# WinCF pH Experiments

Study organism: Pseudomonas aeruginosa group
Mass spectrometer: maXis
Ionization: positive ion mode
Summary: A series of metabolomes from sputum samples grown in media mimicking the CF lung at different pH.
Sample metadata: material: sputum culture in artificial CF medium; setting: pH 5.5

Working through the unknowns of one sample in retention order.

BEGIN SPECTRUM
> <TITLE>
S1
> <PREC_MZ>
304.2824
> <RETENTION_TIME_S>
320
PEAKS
  73.0630|10
  88.0764|8 C4H10NO+
  97.9887|7
  107.0903|10
  111.0217|9
  118.0881|17
  122.0849|17
  123.1130|7
  124.0831|7
  131.0033|9
  151.1091|9
  207.1211|10
  256.2625|100 C16H34NO+
  257.2675|42
  258.2664|8
  286.2841|13
  288.2651|8
  304.2818|9
END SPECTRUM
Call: Tentative composition C17H38NO3+. A better scan would help confirm this.

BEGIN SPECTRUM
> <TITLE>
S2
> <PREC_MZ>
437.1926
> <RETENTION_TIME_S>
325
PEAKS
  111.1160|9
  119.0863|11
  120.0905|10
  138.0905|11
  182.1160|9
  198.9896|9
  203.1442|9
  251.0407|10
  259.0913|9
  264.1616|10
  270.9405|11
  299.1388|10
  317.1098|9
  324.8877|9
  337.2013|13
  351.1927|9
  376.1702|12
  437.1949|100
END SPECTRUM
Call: Tentative composition C24H30NaO6+. A better scan would help confirm this.

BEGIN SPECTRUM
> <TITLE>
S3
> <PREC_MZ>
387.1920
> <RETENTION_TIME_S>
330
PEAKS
  101.0594|5 C5H9O2+
  101.0763|3
  130.9010|4
  133.0636|5 C9H9O+
  147.1217|7
  170.9458|3
  172.9502|3
  175.0147|100
  176.0155|11
  193.0259|8
  227.0448|13 C12H7N2O3+
  228.0530|3
  231.0758|15 C12H11N2O3+
  232.0788|3
  275.0677|7 C13H11N2O5+
  276.0737|4
  331.1294|25 C17H19N2O5+
  332.1292|5
END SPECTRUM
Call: Likely formula C21H26N2O5 ([M+H]+, ion C21H27N2O5+). A better scan would help confirm this.

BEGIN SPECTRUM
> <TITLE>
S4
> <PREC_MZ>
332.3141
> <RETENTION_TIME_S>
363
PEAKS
  90.0516|6
  105.0431|6
  109.1001|8 C8H13+
  118.0870|11 C5H12NO2+
  119.0869|6
  121.0703|8
  122.0801|12 C4H12NO3+
  134.0742|7
  156.0850|6
  169.0976|6
  184.0845|6
  283.9780|8
  284.2393|7
  284.2936|100 C18H38NO+
  284.3551|7
  285.2956|27
  314.3021|17
  332.3140|11 C19H42NO3+ (precursor)
END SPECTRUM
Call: Tentative composition C19H42NO3+. A better scan would help confirm this.

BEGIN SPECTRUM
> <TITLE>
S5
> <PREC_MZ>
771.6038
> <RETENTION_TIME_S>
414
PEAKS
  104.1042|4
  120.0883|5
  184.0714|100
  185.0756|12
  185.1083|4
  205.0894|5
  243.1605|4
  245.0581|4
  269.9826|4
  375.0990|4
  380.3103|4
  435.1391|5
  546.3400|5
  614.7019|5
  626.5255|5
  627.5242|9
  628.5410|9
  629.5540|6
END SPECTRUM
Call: Likely formula C43H83N2O7P ([M+H]+, ion C43H84N2O7P+).

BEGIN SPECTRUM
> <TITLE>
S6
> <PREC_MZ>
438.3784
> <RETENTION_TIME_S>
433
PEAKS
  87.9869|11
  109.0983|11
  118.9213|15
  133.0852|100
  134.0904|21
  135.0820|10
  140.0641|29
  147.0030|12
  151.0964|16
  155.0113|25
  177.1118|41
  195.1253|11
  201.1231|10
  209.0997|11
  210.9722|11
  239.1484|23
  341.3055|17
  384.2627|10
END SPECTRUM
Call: Tentative composition C23H52NO6+. This spectrum alone may not be enough to confirm it.

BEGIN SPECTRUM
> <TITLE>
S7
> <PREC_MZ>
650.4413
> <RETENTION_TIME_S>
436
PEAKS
  115.0858|6
  170.8341|5
  184.0725|100
  185.0749|24
  221.1306|5 C10H22O3P+
  237.1416|5
  251.2517|6
  264.2674|12 C18H34N+
  270.3086|10
  279.2650|5
  286.2440|6
  325.0775|5
  335.1245|6 C14H24O7P+
  341.3080|6
  343.1336|6
  363.2899|7 C23H39O3+
  376.3217|5 C24H42NO2+
  519.8696|6
END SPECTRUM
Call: A weak lead: PC 25:1;O, C33H64NO9P, [M+H]+.

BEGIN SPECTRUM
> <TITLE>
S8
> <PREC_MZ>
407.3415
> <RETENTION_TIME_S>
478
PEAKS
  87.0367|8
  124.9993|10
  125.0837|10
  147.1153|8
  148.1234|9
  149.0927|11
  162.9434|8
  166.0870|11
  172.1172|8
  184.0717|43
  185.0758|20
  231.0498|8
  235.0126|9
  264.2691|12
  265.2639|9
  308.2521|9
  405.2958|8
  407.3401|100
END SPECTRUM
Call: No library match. Formula: undetermined. Fragments with one fitting formula: 166.0870 C9H12NO2+.

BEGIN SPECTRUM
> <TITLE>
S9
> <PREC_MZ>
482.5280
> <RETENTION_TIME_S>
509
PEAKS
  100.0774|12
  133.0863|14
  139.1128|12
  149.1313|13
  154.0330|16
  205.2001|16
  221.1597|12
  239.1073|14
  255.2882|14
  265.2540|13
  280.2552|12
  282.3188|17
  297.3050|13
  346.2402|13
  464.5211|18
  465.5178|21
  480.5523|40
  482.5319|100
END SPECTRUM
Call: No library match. Formula: undetermined. Fragments with one fitting formula: 133.0863 C6H13O3+.

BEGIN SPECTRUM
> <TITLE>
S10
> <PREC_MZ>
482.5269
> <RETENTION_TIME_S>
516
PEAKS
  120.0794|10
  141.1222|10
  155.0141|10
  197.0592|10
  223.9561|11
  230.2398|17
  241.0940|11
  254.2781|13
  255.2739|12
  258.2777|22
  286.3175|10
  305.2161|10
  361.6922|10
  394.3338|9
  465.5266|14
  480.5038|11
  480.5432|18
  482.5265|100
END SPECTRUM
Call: Tentative composition C32H68NO+. A better scan would help confirm this.

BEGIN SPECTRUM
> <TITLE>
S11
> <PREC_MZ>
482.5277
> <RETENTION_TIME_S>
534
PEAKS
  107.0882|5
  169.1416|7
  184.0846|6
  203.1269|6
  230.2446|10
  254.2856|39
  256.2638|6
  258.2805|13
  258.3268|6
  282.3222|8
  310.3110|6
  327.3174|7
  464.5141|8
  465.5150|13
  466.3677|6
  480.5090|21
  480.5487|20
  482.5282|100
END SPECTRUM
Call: Ion formula C32H68NO+; adduct and structure open. A better scan would help confirm this.

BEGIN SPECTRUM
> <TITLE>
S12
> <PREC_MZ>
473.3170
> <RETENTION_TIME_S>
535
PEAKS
  120.0904|4
  147.1139|5
  153.0564|5
  171.0608|8
  195.0416|3
  249.0683|12
  250.0694|4
  251.0783|5
  263.1124|3
  268.7298|4
  305.1291|66 C19H17N2O2+
  306.1317|9
  361.1915|100 C23H25N2O2+
  361.2743|4
  362.1944|29
  363.1990|4
  417.2514|13 C27H33N2O2+
  417.2994|4
END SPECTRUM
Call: Tentative composition C31H41N2O2+. This ion alone may not settle the call.

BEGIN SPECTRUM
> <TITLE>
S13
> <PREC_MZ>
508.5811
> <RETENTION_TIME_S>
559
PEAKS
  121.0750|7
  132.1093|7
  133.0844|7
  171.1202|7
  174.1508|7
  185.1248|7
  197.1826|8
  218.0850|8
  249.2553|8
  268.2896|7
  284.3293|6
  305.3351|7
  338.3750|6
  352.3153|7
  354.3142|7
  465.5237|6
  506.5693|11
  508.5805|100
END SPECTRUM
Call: Tentative composition C35H74N+.

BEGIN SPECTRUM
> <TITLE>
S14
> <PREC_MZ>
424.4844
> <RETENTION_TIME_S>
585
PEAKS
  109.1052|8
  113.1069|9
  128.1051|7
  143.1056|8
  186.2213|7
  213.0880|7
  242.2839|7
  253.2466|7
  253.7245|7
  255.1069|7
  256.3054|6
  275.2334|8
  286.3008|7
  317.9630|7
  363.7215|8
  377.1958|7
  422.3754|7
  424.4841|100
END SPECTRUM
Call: Tentative composition C29H62N+. A better scan would help confirm this.

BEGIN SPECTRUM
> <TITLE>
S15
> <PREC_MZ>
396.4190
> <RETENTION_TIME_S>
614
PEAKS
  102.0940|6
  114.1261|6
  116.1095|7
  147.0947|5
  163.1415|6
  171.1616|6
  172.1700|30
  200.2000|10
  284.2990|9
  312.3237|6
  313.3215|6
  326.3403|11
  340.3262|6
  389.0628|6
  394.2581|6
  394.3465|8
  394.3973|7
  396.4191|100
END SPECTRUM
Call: Tentative composition C26H54NO+.

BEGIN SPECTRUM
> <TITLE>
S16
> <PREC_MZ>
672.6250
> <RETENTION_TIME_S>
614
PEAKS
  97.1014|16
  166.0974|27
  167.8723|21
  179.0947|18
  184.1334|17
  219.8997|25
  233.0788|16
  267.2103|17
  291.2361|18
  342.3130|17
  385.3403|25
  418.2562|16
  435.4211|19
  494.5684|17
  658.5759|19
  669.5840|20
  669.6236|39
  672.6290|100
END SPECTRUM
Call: Tentative composition C42H83NNaO3+. This ion alone may not settle the call.

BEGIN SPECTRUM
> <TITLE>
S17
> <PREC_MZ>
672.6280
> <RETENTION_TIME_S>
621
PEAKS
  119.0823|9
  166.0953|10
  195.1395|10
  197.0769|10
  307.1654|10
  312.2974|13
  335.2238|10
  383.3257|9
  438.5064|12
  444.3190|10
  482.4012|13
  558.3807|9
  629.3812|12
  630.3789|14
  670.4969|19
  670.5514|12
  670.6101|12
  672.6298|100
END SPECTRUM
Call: Tentative composition C42H83NNaO3+. This ion alone may not settle the call.

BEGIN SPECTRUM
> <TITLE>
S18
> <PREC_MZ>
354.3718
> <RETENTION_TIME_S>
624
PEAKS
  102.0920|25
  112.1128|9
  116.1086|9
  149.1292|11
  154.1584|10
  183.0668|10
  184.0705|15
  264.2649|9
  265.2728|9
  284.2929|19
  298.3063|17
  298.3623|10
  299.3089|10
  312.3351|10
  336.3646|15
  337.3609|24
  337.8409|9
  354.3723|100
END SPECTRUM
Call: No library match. Formula: undetermined. Fragments with one fitting formula: 154.1584 C10H20N+, 112.1128 C7H14N+, 102.0920 C5H12NO+.

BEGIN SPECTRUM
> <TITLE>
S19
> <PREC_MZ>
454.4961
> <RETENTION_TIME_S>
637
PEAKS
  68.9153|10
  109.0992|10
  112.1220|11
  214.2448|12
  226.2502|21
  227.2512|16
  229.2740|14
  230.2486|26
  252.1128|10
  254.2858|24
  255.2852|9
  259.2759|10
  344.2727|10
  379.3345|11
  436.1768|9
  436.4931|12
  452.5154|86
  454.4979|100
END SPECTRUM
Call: Ion formula C30H64NO+; adduct and structure open. A better scan would help confirm this.

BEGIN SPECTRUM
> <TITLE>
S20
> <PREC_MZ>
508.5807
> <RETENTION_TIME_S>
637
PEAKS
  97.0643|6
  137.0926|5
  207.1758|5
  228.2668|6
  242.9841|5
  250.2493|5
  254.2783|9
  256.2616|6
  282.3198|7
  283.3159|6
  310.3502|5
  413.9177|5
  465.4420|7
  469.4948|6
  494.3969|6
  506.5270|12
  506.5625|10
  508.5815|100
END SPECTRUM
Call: Tentative composition C35H74N+.

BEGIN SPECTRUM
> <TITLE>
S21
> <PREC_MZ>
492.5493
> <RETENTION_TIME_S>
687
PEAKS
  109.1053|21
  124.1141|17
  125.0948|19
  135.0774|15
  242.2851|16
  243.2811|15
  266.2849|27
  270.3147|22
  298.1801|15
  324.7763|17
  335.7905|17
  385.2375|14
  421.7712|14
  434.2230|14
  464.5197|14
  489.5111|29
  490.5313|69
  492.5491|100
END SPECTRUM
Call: Tentative composition C34H70N+. Much of the strong signal is not assigned to this ion.

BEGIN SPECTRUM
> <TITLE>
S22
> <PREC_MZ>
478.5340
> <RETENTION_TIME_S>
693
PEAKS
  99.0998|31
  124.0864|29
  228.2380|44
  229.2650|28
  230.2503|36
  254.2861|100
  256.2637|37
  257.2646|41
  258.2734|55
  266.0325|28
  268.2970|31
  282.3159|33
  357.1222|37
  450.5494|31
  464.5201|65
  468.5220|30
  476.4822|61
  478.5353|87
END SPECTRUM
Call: Tentative composition C33H68N+. Much of the strong signal is not assigned to this ion.

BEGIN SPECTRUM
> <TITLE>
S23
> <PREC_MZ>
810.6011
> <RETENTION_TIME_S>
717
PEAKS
  113.9753|11
  126.0370|11
  143.0747|10
  146.9827|14
  184.0724|100
  215.1852|13
  272.1423|11
  383.3203|14 C26H41NO+•
  466.5354|20 C32H68N+
  467.5394|13
  482.5099|9
  483.5525|10
  487.3101|9
  627.5572|10
  807.4904|10
  808.5911|14
  808.8571|16
  810.6032|21 C46H85NO8P+ (precursor)
END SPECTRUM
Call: Likely the lipid PC 38:4 (C46H84NO8P, [M+H]+).

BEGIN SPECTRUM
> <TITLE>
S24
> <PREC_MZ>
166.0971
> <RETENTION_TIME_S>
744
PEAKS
  103.0544|16
  107.0620|8
  109.0743|6
  111.0973|5
  118.9433|5
  119.0452|10
  120.0798|8
  123.0792|15
  123.0920|15 C7H11N2+
  124.0864|100 C6H10N3+
  125.0889|14
  125.1129|7
  126.0752|7
  132.0659|6
  136.0984|5
  147.0851|6
END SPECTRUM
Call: Tentative composition C8H12N3O+.
Structure candidates for C8H11N3O [M+H]+, most likely first: CC(=O)Nc1cc(C)cc(N)n1 (in silico): 0.11; something else: 0.89

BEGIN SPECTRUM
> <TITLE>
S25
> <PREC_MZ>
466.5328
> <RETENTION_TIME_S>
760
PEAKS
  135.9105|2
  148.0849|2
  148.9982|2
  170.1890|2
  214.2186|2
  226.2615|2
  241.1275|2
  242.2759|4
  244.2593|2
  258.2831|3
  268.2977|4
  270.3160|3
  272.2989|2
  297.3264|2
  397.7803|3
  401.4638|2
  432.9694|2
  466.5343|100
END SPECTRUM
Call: Tentative composition C32H68N+. A better scan would help confirm this.
